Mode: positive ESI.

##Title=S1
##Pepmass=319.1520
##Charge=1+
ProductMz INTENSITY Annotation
319.1524 1.00 precursor
197.1152 0.10 C9H18NaO3+
149.0235 0.02 C8H5O3+
301.1803 0.02
107.0857 0.02 C8H11+
109.1012 0.02 C8H13+
109.0651 0.01 C7H9O+
93.0700 0.01 C7H9+
301.2164 0.01
121.1013 0.01 C9H13+
81.0703 0.01 C6H9+
159.1173 0.01 C12H15+
175.1120 0.01 C12H15O+
147.1176 0.01 C11H15+
95.0858 0.01 C7H11+
127.1119 0.01 C8H15O+
133.1011 0.01 C10H13+
111.0805 0.01 C7H11O+
149.0963 0.01 C10H13O+
67.0546 0.01 C5H7+
145.1013 0.01 C11H13+
123.0807 0.01 C8H11O+
Interpretation: Ion C16H24NaO5+, likely [M+Na]+ of C16H24O5; structure open. Confidence 0.77. Retention 248 s.

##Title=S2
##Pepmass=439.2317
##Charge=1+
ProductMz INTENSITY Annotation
439.2290 1.00 precursor
213.1124 0.38 C11H17O4+
227.1282 0.29 C12H19O4+
149.0965 0.21 C10H13O+
83.0858 0.19 C6H11+
121.1014 0.19 C9H13+
81.0702 0.16 C6H9+
107.0859 0.15 C8H11+
95.0854 0.15 C7H11+
93.0700 0.15 C7H9+
163.1122 0.14 C11H15O+
125.0961 0.13 C8H13O+
135.1171 0.12 C10H15+
97.1013 0.11 C7H13+
131.0856 0.10 C10H11+
189.1120 0.10 C9H17O4+
111.0805 0.09 C7H11O+
69.0704 0.09 C5H9+
145.1015 0.09 C11H13+
99.0442 0.08 C5H7O2+
119.0856 0.08 C9H11+
79.0544 0.06 C6H7+
Interpretation: Best ion formula, uncertain: C21H36NaO8+. This scan alone may not settle the call. Confidence 0.67. Retention 247 s.

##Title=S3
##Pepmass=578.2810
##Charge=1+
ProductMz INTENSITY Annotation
201.1276 1.00 C14H17O+
143.0857 0.74 C11H11+
95.0492 0.56 C6H7O+
159.1170 0.30 C12H15+
183.1169 0.23 C14H15+
261.1486 0.23 C16H21O3+
117.0699 0.16 C9H9+
131.0853 0.15 C10H11+
147.0807 0.10 C10H11O+
81.0701 0.10 C6H9+
157.1015 0.09 C12H13+
121.0648 0.09 C8H9O+
321.1705 0.08 C18H25O5+
155.0858 0.08 C12H11+
83.0494 0.08 C5H7O+
79.0546 0.07 C6H7+
91.0545 0.07 C7H7+
105.0698 0.06 C8H9+
381.1932 0.05
129.0702 0.05 C10H9+
173.0960 0.05 C12H13O+
Interpretation: Ion C26H44NO13+, likely [M+NH4]+ of C26H40O13; structure open. Confidence 0.88. Retention 247 s.

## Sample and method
Organism: Homo sapiens
MS platform: Q Exactive
Preparation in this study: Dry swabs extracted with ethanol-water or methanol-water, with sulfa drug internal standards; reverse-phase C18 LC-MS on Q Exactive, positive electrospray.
Sample metadata: extract: ethanol-water (9:1); time: day 33; material: feces swab; method: C18 reverse phase, positive ESI, Q Exactive; treatment: bacteriophage therapy with antibiotics; clinical group: Staphylococcus aureus device infection
Dataset: Bacteriophage
Repository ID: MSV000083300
